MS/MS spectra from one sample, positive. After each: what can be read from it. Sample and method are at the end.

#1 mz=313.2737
57.071	999	C4H9+
71.086	733	C5H11+
313.273	484	C19H37O3+ precursor
85.102	407	C6H13+
95.086	353	C7H11+
57.034	312	C3H5O+
81.070	215	C6H9+
83.086	181	C6H11+
109.101	167	C8H13+
69.071	164	C5H9+
67.055	147	C5H7+
97.102	120	C7H13+
55.055	91	C4H7+
123.117	72	C9H15+
257.247	66
89.060	49
103.076	39
239.237	30
Call: Likely the lipid MG 16:0 (C19H38O4, [M+H-H2O]+). RT 14.5 min.

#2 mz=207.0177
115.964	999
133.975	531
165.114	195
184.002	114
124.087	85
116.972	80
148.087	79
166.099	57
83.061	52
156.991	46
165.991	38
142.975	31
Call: By mass alone: 83.061 C4H7N2+. RT 14.6 min.

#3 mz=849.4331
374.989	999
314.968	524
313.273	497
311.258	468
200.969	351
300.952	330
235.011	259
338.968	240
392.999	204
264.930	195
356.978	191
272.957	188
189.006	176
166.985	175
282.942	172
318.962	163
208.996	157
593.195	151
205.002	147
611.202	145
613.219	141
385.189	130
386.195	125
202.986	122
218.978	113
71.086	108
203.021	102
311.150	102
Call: Unassigned. RT 14.6 min.

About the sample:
Organism: Escherichia coli
Acquired on: Q Exactive HF
Preparation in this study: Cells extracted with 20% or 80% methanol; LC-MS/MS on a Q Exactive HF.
Extract: 80% methanol
Genotype: cutA deletion
Study: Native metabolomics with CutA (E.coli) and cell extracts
